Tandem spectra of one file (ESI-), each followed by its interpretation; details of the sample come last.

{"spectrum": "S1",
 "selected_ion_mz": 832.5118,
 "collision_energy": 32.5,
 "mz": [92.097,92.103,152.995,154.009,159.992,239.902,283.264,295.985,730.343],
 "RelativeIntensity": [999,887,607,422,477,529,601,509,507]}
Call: Ion formula probably C44H76NNaO10P-. Another ion of the same compound would help confirm this. Some main peaks are unassigned, so the spectrum may be mixed. It comes off at 196 s.

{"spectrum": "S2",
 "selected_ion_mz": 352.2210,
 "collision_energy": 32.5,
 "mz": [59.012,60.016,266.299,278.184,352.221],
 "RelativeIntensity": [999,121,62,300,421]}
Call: Composition C20H31O5-; not identified further. The selected precursor is its M+1 isotope peak. It comes off at 105 s.

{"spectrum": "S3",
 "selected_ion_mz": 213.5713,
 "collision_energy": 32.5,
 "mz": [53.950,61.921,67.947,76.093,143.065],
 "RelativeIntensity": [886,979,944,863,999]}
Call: Likely inorganic or metal-containing ion. (p = 0.65) The spectrum may be mixed. It comes off at 98 s.

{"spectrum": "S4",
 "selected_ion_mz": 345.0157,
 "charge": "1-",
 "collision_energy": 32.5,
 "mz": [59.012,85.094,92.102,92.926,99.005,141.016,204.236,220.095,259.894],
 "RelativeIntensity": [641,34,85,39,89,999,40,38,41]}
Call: Likely salt cluster ion: C8H13O9Na4-. (p = 0.91). It comes off at 20 s.

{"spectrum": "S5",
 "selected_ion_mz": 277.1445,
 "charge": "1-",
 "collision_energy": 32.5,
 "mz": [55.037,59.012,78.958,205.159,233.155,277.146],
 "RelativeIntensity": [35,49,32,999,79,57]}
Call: Composition C16H21O4-; not identified further. This scan alone may not settle the call. (p = 0.98). It comes off at 37 s.

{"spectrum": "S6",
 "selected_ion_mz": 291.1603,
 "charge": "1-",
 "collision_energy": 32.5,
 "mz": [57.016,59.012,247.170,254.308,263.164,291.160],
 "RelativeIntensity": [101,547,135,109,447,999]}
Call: Mass differences fit CO to 263.164, CO2 to 247.170. Ion C17H23O4-, likely [M-H]- of C17H24O4; structure open. It comes off at 38 s.

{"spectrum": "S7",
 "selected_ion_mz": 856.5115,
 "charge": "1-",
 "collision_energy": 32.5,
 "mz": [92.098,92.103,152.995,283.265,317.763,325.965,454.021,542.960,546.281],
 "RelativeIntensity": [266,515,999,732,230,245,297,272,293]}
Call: Composition C46H76NNaO10P-; not identified further. Another ion of the same compound would help confirm this. It comes off at 193 s.

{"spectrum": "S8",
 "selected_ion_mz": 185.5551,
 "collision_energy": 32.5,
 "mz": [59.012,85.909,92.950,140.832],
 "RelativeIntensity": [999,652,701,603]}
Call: Likely inorganic or metal-containing ion. (p = 0.65). It comes off at 61 s.

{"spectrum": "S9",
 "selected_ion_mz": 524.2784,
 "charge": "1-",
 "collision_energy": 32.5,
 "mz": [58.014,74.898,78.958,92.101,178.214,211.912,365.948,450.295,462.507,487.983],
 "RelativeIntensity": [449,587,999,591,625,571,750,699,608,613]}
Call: Ion formula probably C27H43NO7P-. This scan alone may not settle the call. Some main peaks are unassigned, so the spectrum may be mixed. It comes off at 137 s.

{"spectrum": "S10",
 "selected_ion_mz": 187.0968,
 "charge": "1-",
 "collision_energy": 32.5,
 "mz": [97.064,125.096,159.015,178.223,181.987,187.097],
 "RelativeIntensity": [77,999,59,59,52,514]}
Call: Likely Azelaic acid, O=C(O)CCCCCCCC(=O)O (C9H16O4, [M-H]-). This scan alone may not settle the call. (p = 0.72). It comes off at 179 s.
Structure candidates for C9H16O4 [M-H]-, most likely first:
Azelaic acid, O=C(O)CCCCCCCC(=O)O: 0.72
not listed: 0.28

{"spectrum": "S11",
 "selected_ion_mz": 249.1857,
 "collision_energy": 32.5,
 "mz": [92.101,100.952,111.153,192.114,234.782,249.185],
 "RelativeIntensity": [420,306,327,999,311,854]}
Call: Ion formula probably C16H25O2-. It comes off at 61 s.

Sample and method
Organism or sample type: Homo sapiens
Acquired on: Thermo Q Exactive Orbitrap
Sample metadata: method: lipidomics, negative mode; extract: MeOH:MeCN:H2O (5:3:2); material: cultured CD34+-derived reticulocytes
Dataset: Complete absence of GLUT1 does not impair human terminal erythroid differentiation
